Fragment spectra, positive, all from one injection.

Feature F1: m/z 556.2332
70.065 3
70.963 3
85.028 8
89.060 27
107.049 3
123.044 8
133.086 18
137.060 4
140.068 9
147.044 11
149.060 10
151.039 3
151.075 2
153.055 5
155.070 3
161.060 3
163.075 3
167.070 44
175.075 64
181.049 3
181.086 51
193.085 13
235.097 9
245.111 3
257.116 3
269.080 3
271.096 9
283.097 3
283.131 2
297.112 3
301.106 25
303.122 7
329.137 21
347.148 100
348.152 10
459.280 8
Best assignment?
Low-mass fragments fit 133.086 C6H13O3+, 123.044 C7H7O2+, 89.060 C4H9O2+, 85.028 C4H5O2+. RT 161 s.

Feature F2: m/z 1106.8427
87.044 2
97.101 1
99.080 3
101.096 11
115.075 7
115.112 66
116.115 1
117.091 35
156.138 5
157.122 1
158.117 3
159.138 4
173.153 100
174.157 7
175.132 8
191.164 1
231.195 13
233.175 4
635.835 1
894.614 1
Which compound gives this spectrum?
Low-mass fragments fit 173.153 C10H21O2+, 156.138 C9H18NO+, 117.091 C6H13O2+, 115.112 C7H15O+, 115.075 C6H11O2+, 101.096 C6H13O+. RT 558 s.

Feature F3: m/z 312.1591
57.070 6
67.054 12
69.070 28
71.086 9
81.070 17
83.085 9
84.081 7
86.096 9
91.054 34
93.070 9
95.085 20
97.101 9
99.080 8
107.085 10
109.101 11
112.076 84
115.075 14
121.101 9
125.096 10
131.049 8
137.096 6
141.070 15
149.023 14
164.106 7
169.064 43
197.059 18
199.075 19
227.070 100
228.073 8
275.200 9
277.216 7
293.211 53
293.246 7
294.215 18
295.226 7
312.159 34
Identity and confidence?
[M+H]+ of C19H21NO3; best candidate, uncertain: Piperettine, O=C(C=CC=CC=Cc1ccc2c(c1)OCO2)N1CCCCC1. RT 364 s.
Peaks: 312.159 = precursor; 227.070 = C14H11O3+; 199.075 = C13H11O2+; 197.059 = C13H9O2+; 169.064 = C12H9O+; 164.106 = C10H14NO+; 149.023 = C8H5O3+; 141.070 = C11H9+; 137.096 = C9H13O+; 131.049 = C9H7O+; 125.096 = C8H13O+; 121.101 = C9H13+; 115.075 = C6H11O2+; 112.076 = C6H10NO+; 109.101 = C8H13+; 107.085 = C8H11+; 99.080 = C6H11O+; 97.101 = C7H13+; 95.085 = C7H11+; 93.070 = C7H9+; 91.054 = C7H7+; 86.096 = C5H12N+; 84.081 = C5H10N+; 83.085 = C6H11+; 81.070 = C6H9+; 71.086 = C5H11+; 69.070 = C5H9+; 67.054 = C5H7+; 57.070 = C4H9+
Candidates for C19H21NO3 [M+H]+, with the chance of each: Piperettine, O=C(C=CC=CC=Cc1ccc2c(c1)OCO2)N1CCCCC1: 0.51; not listed: 0.49

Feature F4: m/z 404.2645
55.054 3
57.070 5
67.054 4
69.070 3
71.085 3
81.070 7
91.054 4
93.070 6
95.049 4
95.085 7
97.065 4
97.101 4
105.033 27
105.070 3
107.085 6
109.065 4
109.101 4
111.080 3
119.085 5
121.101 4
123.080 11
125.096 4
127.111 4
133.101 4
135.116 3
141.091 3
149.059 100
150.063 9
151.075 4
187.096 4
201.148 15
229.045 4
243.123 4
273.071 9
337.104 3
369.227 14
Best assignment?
Mass differences fit H2O + NH3 to 369.227. Low-mass fragments fit 123.080 C8H11O+, 119.085 C9H11+, 107.085 C8H11+, 95.085 C7H11+, 93.070 C7H9+, 81.070 C6H9+. Tentative formulas, best first: C20H38NO7+ (90% of fragment height). RT 358 s.

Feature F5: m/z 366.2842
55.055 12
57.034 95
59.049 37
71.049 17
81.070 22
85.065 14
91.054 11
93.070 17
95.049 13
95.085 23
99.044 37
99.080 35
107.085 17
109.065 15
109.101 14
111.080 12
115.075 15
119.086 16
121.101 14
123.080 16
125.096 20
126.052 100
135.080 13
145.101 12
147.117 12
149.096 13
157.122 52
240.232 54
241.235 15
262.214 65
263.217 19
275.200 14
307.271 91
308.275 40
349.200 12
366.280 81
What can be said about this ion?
Tentative composition C18H40NO6+. A better scan would help confirm this. RT 306 s.
Peaks: 240.232 = C15H30NO+; 157.122 = C9H17O2+; 149.096 = C10H13O+; 147.117 = C11H15+; 145.101 = C11H13+; 135.080 = C9H11O+; 125.096 = C8H13O+; 123.080 = C8H11O+; 121.101 = C9H13+; 119.086 = C9H11+; 115.075 = C6H11O2+; 111.080 = C7H11O+; 109.101 = C8H13+; 109.065 = C7H9O+; 107.085 = C8H11+; 99.080 = C6H11O+; 99.044 = C5H7O2+; 95.085 = C7H11+; 95.049 = C6H7O+; 93.070 = C7H9+; 91.054 = C7H7+; 85.065 = C5H9O+; 81.070 = C6H9+; 71.049 = C4H7O+; 59.049 = C3H7O+; 57.034 = C3H5O+; 55.055 = C4H7+

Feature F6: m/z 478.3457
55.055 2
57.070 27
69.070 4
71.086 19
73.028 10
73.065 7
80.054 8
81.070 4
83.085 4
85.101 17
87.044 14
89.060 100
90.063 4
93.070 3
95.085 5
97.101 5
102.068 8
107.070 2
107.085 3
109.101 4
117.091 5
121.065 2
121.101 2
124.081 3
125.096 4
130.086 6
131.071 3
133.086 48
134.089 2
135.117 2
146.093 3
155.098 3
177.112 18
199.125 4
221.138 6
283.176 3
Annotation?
Low-mass fragments fit 133.086 C6H13O3+, 130.086 C6H12NO2+, 95.085 C7H11+, 89.060 C4H9O2+, 87.044 C4H7O2+, 85.101 C6H13+, 73.065 C4H9O+, 73.028 C3H5O2+, 71.086 C5H11+, 57.070 C4H9+. RT 409 s.

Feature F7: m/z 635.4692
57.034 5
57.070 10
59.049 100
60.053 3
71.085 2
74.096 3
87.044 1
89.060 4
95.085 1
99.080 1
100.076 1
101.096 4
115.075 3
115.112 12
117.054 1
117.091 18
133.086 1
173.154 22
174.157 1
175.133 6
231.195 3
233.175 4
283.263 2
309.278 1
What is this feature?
Low-mass fragments fit 173.154 C10H21O2+, 117.091 C6H13O2+, 115.112 C7H15O+, 59.049 C3H7O+, 57.070 C4H9+, 57.034 C3H5O+. Tentative formulas, best first: C38H67O5S+ (91% of fragment height). RT 582 s.

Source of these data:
Source given for the study: built environment
MS platform: Q Exactive
Study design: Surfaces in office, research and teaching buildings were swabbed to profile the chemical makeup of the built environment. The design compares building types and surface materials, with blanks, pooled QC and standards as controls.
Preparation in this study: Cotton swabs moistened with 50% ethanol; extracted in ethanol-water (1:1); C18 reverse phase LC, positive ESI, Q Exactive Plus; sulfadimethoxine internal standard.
Method: C18 positive ESI Q Exactive Plus
Setting: research building
Surface location: floor_Lab
Material: linoleum surface swab
Extract: 50% ethanol
Title: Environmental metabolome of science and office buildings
Tags: built environment
